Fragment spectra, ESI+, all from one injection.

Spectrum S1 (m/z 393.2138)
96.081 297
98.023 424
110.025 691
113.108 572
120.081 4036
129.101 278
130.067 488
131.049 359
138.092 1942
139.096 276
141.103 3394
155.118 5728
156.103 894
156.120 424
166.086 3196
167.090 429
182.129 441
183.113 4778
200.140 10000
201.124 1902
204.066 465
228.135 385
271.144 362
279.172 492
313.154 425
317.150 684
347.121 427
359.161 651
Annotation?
Tentatively Asn-Leu-Phe, CC(C)CC(NC(=O)C(N)CC(N)=O)C(=O)NC(Cc1ccccc1)C(=O)O or a related isomer (C19H28N4O5, [M+H]+). Class: Polypeptides. Observed at 238 s.
Candidates for C19H28N4O5 [M+H]+, with the chance of each: Asn-Ile-Phe, CCC(C)C(NC(=O)C(N)CC(N)=O)C(=O)NC(Cc1ccccc1)C(=O)O, p=6% | Asn-Leu-Phe, CC(C)CC(NC(=O)C(N)CC(N)=O)C(=O)NC(Cc1ccccc1)C(=O)O, p=5% | other, p=89%
Assigned peaks: 98.023 C4H4NO2+ | 110.025 C5H4NO2+ | 113.108 C6H13N2+ | 120.081 C8H10N+ | 138.092 C8H12NO+ | 141.103 C7H13N2O+ | 155.118 C8H15N2O+ | 156.103 C8H14NO2+ | 166.086 C9H12NO2+ | 182.129 C9H16N3O+ | 183.113 C9H15N2O2+ | 200.140 C9H18N3O2+ | 201.124 C9H17N2O3+ | 204.066 C11H10NO3+ | 279.172 C15H23N2O3+ | 313.154 C18H21N2O3+ (loss of CH8N2O2) | 317.150 C17H21N2O4+ (loss of C2H8N2O)

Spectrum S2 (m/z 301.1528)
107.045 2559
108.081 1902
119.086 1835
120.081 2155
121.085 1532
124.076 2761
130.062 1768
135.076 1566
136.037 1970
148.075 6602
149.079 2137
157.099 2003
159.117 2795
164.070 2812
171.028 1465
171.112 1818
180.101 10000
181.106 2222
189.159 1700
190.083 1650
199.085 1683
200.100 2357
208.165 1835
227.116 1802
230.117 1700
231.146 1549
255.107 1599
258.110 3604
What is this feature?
Likely formula C17H20N2O3 ([M+H]+, ion C17H21N2O3+). This scan alone may not settle the call. Observed at 288 s.
Assigned peaks: 107.045 C2H7N2O3+ | 108.081 C7H10N+ | 119.086 C9H11+ | 120.081 C8H10N+ | 121.085 C5H13O3+ | 124.076 C7H10NO+ | 135.076 C4H11N2O3+ | 148.075 C9H10NO+ | 159.117 C12H15+ | 164.070 C9H10NO2+ | 171.112 C8H15N2O2+ | 180.101 C10H14NO2+ | 199.085 C12H11N2O+ | 227.116 C14H15N2O+ (loss of C3H6O2) | 230.117 C14H16NO2+ (loss of C3H5NO) | 258.110 C15H16NO3+ (loss of C2H5N)

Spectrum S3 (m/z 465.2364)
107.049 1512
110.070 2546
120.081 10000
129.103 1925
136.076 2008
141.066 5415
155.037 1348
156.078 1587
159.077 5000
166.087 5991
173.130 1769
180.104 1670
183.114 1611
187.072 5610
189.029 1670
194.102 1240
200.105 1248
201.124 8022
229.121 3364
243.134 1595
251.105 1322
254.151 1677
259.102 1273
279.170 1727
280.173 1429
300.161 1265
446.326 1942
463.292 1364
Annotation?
Tentative composition C22H33N4O7+. This scan alone may not settle the call. Observed at 246 s.
Assigned peaks: 107.049 C7H7O+ | 110.070 C5H8N3+ | 120.081 C8H10N+ | 129.103 C6H13N2O+ | 136.076 C8H10NO+ | 141.066 C6H9N2O2+ | 159.077 C6H11N2O3+ | 166.087 C9H12NO2+ | 173.130 C8H17N2O2+ | 180.104 C10H14NO2+ | 183.114 C9H15N2O2+ | 187.072 C7H11N2O4+ | 189.029 C9H5N2O3+ | 194.102 C7H16NO5+ | 201.124 C9H17N2O3+ | 243.134 C11H19N2O4+ | 259.102 C9H15N4O5+ | 279.170 C15H23N2O3+ | 280.173 C12H26NO6+ | 300.161 C18H22NO3+

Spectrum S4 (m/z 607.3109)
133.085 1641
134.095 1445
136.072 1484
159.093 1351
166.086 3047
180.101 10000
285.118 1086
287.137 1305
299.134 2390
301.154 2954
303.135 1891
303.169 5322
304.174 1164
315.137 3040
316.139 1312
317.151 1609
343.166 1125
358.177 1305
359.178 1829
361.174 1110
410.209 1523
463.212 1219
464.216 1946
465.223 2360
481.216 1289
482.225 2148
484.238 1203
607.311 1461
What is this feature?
Likely formula C33H42N4O7 ([M+H]+, ion C33H43N4O7+). This scan alone may not settle the call. Observed at 331 s.
Assigned peaks: 134.095 C9H12N+ | 136.072 C3H10N3O3+ | 159.093 C10H11N2+ | 166.086 C9H12NO2+ | 180.101 C10H14NO2+ | 285.118 C11H17N4O5+ | 299.134 C12H19N4O5+ | 463.212 C28H31O6+ | 465.223 C28H33O6+ | 481.216 C30H29N2O4+ | 482.225 C26H32N3O6+ | 484.238 C27H34NO7+ | 607.311 C33H43N4O7+ precursor

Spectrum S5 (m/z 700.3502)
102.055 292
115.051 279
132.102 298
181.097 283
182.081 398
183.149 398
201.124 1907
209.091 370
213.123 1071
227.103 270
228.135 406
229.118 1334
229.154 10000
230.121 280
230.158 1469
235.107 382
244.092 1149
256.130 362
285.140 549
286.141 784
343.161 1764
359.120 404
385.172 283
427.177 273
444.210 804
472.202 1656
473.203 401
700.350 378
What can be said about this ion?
Tentative composition C30H50N7O12+. Observed at 226 s.
Assigned peaks: 201.124 C9H17N2O3+ | 213.123 C10H17N2O3+ | 228.135 C10H18N3O3+ | 229.154 C11H21N2O3+ | 700.350 C30H50N7O12+ precursor

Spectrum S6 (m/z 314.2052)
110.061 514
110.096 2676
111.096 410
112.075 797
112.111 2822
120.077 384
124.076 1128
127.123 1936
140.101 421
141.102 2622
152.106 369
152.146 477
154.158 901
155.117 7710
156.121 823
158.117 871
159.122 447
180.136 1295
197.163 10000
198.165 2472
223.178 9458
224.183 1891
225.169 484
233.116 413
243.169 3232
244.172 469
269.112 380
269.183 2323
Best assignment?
Likely formula C15H27N3O4 ([M+H]+, ion C15H28N3O4+). This scan alone may not settle the call. Observed at 279 s.
Assigned peaks: 110.061 C6H8NO+ | 110.096 C7H12N+ | 112.075 C6H10NO+ | 112.111 C7H14N+ | 124.076 C7H10NO+ | 127.123 C7H15N2+ | 141.102 C7H13N2O+ | 154.158 C10H20N+ | 155.117 C8H15N2O+ | 158.117 C8H16NO2+ | 180.136 C11H18NO+ | 197.163 C11H21N2O+ | 223.178 C13H23N2O+ (loss of C2H5NO3) | 243.169 C12H23N2O3+ (loss of C3H5NO) | 269.183 C14H25N2O3+ (loss of CH3NO)

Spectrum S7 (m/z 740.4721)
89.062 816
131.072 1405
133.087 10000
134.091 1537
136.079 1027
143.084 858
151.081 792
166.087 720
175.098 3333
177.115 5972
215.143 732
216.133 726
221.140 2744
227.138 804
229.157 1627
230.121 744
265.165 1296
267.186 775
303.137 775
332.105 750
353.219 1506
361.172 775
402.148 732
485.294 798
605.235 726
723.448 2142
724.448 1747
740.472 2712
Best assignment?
Tentative composition C32H70NO17+. Observed at 264 s.
Assigned peaks: 89.062 C4H9O2+ | 131.072 C6H11O3+ | 133.087 C6H13O3+ | 166.087 C9H12NO2+ | 175.098 C8H15O4+ | 215.143 C15H19O+ | 221.140 C10H21O5+ | 229.157 C16H21O+ | 265.165 C12H25O6+ | 303.137 C21H19O2+ | 361.172 C13H29O11+ | 740.472 C32H70NO17+ precursor

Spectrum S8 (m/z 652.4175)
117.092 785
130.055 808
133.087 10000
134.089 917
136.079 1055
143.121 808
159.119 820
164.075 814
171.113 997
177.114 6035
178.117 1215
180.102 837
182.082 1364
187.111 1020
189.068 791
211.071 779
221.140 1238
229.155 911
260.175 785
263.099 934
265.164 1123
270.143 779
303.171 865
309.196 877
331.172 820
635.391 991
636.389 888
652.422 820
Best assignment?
Tentative composition C28H62NO15+. Observed at 253 s.
Assigned peaks: 117.092 C6H13O2+ | 133.087 C6H13O3+ | 180.102 C10H14NO2+ | 182.082 C9H12NO3+ | 187.111 C13H15O+ | 189.068 C15H9+ | 221.140 C10H21O5+ | 265.164 C12H25O6+ | 303.171 C22H23O+ | 635.391 C28H59O15+ (loss of NH3)

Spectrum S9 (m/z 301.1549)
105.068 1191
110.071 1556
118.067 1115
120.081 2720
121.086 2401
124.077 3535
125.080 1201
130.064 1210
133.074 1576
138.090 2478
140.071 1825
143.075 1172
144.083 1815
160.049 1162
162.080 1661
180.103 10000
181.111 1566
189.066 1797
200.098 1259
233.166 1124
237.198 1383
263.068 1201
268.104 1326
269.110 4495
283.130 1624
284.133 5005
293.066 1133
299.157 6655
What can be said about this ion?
Tentative composition C17H21N2O3+. Observed at 239 s.
Assigned peaks: 105.068 C3H9N2O2+ | 118.067 C8H8N+ | 120.081 C8H10N+ | 121.086 C5H13O3+ | 124.077 C7H10NO+ | 130.064 C9H8N+ | 138.090 C8H12NO+ | 140.071 C7H10NO2+ | 144.083 C10H10N+ | 180.103 C10H14NO2+ | 189.066 C10H9N2O2+

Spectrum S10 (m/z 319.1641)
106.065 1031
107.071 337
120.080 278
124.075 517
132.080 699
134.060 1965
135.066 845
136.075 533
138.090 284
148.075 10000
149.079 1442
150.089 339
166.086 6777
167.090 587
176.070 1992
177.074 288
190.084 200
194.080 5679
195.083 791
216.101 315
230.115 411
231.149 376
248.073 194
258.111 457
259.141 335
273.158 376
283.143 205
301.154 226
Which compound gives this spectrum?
Likely formula C17H22N2O4 ([M+H]+, ion C17H23N2O4+). Observed at 289 s.
Assigned peaks: 106.065 C7H8N+ | 124.075 C7H10NO+ | 132.080 C9H10N+ | 134.060 C8H8NO+ | 135.066 C5H11O4+ | 136.075 C8H10NO+ | 148.075 C9H10NO+ | 166.086 C9H12NO2+ | 176.070 C10H10NO2+ | 194.080 C10H12NO3+ | 230.115 C14H16NO2+ (loss of C3H7NO2) | 258.111 C15H16NO3+ (loss of C2H7NO)

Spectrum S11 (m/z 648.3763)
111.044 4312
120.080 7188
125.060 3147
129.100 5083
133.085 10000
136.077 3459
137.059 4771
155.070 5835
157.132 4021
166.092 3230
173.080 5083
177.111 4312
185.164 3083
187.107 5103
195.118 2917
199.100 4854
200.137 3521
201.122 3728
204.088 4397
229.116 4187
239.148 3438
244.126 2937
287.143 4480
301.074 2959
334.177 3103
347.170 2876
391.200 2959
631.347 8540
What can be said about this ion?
Tentative composition C28H58NO15+. This scan alone may not settle the call. Observed at 244 s.
Assigned peaks: 111.044 C6H7O2+ | 125.060 C7H9O2+ | 133.085 C6H13O3+ | 137.059 C8H9O2+ | 155.070 C8H11O3+ | 173.080 C8H13O4+ | 177.111 C8H17O4+ | 195.118 C15H15+ | 204.088 C8H14NO5+ | 239.148 C10H23O6+ | 287.143 C21H19O+ | 301.074 C9H17O11+ | 347.170 C16H27O8+ | 631.347 C28H55O15+ (loss of NH3)

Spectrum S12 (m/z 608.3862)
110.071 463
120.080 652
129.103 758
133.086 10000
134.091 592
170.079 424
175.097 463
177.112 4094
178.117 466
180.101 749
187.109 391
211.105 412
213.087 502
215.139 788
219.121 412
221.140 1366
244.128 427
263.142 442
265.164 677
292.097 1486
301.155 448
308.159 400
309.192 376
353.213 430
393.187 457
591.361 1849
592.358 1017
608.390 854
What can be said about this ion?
[M+NH4]+ of C26H54O14, probably HO-PEG13-OH, OCCOCCOCCOCCOCCOCCOCCOCCOCCOCCOCCOCCOCCO. Observed at 245 s.
Candidates for C26H54O14 [M+NH4]+, with the chance of each: HO-PEG13-OH, OCCOCCOCCOCCOCCOCCOCCOCCOCCOCCOCCOCCOCCO, p=78% | other, p=22%
Assigned peaks: 133.086 C6H13O3+ (*CCOCCOCCO) | 175.097 C8H15O4+ | 177.112 C8H17O4+ (*CCOCCOCCOCCO) | 180.101 C10H14NO2+ | 219.121 C10H19O5+ | 221.140 C10H21O5+ (*CCOCCOCCOCCOCCO) | 263.142 C19H19O+ | 265.164 C12H25O6+ (*CCOCCOCCOCCOCCOCCO) | 591.361 C26H55O14+ (loss of NH3) | 592.358 C25H54NO14+ (loss of CH4) | 608.390 C26H58NO14+ precursor

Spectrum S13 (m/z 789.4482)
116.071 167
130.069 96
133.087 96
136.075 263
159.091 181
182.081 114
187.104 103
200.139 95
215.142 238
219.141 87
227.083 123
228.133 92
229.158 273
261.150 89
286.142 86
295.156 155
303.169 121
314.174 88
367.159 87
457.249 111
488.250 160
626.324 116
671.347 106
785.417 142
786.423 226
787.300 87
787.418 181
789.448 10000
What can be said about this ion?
Tentative composition C38H61N8O10+. This scan alone may not settle the call. Observed at 270 s.
Assigned peaks: 116.071 C5H10NO2+ | 136.075 C8H10NO+ | 159.091 C10H11N2+ | 182.081 C9H12NO3+ | 200.139 C9H18N3O2+ | 215.142 C15H19O+ | 228.133 C10H18N3O3+ | 229.158 C16H21O+ | 261.150 C16H21O3+ | 789.448 C38H61N8O10+ precursor

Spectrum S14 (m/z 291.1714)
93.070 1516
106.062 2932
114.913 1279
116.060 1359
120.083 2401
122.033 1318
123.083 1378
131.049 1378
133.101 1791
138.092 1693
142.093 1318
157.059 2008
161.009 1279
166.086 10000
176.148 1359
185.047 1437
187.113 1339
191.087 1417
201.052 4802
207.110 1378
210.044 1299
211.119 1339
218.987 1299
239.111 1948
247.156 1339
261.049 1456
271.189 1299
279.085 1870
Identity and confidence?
Tentative composition C16H23N2O3+. This scan alone may not settle the call. Much of the strong signal is not assigned to this ion. Observed at 325 s.

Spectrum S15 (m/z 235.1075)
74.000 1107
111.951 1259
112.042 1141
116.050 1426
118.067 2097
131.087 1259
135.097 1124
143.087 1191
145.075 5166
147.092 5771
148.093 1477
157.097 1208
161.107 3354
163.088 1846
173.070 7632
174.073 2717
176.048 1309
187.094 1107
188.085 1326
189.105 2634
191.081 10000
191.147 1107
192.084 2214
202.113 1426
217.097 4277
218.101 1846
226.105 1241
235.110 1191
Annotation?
Tentative composition C12H15N2O3+. Observed at 229 s.
Assigned peaks: 116.050 C8H6N+ | 118.067 C8H8N+ | 131.087 C10H11+ | 143.087 C11H11+ (loss of CH4N2O3) | 145.075 C9H9N2+ (loss of C3H6O3) | 147.092 C9H11N2+ (loss of C3H4O3) | 161.107 C10H13N2+ (loss of C2H2O3) | 163.088 C9H11N2O+ (loss of C3H4O2) | 173.070 C10H9N2O+ (loss of C2H6O2) | 191.081 C10H11N2O2+ (loss of C2H4O) | 217.097 C12H13N2O2+ (loss of H2O) | 235.110 C12H15N2O3+ precursor

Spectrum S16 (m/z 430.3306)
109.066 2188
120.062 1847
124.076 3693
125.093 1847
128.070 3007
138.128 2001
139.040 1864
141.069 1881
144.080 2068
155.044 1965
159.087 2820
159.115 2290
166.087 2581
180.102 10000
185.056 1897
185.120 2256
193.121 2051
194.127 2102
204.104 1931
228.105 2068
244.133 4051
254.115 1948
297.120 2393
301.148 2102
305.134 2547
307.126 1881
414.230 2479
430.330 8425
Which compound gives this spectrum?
Tentative composition C27H44NO3+. This scan alone may not settle the call. Observed at 329 s.

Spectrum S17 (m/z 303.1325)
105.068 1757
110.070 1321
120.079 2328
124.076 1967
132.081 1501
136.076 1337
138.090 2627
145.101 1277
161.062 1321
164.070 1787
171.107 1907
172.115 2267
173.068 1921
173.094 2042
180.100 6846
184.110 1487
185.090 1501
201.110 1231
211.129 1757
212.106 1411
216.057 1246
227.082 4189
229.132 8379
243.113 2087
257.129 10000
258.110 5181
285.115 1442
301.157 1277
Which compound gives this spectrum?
Likely formula C16H18N2O4 ([M+H]+, ion C16H19N2O4+). This scan alone may not settle the call. Observed at 292 s.
Assigned peaks: 105.068 C8H9+ | 124.076 C7H10NO+ | 132.081 C9H10N+ | 136.076 C8H10NO+ | 138.090 C8H12NO+ | 145.101 C11H13+ | 164.070 C9H10NO2+ | 173.094 C12H13O+ | 180.100 C10H14NO2+ | 212.106 C14H14NO+ (loss of C2H5NO3) | 227.082 C13H11N2O2+ (loss of C3H8O2) | 229.132 C14H17N2O+ (loss of C2H2O3) | 243.113 C14H15N2O2+ (loss of C2H4O2) | 257.129 C15H17N2O2+ (loss of CH2O2) | 258.110 C15H16NO3+ (loss of CH3NO)

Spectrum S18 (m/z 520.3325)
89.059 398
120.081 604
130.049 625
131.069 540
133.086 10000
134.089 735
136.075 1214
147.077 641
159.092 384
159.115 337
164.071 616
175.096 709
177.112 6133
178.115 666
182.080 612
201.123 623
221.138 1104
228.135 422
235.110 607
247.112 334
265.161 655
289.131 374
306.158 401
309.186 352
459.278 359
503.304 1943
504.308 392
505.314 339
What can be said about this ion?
[M+NH4]+ of C22H46O12, probably undecaethylene glycol, OCCOCCOCCOCCOCCOCCOCCOCCOCCOCCOCCO. This scan alone may not settle the call. Observed at 226 s.
Candidates for C22H46O12 [M+NH4]+, with the chance of each: undecaethylene glycol, OCCOCCOCCOCCOCCOCCOCCOCCOCCOCCOCCO, p=75% | CCOC(O)COCCOCCOCCOCCOCCOCCOCCOCCOCCO, p=3% | other, p=22%
Assigned peaks: 131.069 C6H11O3+ | 133.086 C6H13O3+ (*CCOCCOCCO) | 164.071 C9H10NO2+ | 175.096 C8H15O4+ | 177.112 C8H17O4+ (*CCOCCOCCOCCO) | 182.080 C9H12NO3+ | 221.138 C10H21O5+ (*CCOCCOCCOCCOCCO) | 235.110 C17H15O+ | 265.161 C19H21O+ | 503.304 C22H47O12+ (loss of NH3)

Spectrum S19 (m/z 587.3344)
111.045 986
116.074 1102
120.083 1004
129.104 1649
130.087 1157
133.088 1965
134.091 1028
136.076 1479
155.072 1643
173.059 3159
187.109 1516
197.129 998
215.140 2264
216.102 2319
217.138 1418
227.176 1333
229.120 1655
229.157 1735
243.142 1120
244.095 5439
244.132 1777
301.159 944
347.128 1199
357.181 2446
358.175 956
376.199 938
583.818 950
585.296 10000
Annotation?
Tentative composition C26H47N6O9+. This scan alone may not settle the call. Observed at 236 s.
Assigned peaks: 111.045 C6H7O2+ | 120.083 C8H10N+ | 129.104 C6H13N2O+ | 130.087 C6H12NO2+ | 136.076 C8H10NO+ | 187.109 C8H15N2O3+ | 197.129 C10H17N2O2+ | 215.140 C10H19N2O3+ | 216.102 C13H14NO2+ | 227.176 C12H23N2O2+ | 347.128 C11H19N6O7+ | 358.175 C14H24N5O6+

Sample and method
Listed for the study as a whole: Homo sapiens, Rattus norvegicus
Acquired on: maXis
Preparation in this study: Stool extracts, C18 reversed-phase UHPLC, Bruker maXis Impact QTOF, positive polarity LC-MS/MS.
Material: stool
Method: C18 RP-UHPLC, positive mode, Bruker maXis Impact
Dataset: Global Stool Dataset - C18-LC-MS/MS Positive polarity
Keywords: Stool
MassIVE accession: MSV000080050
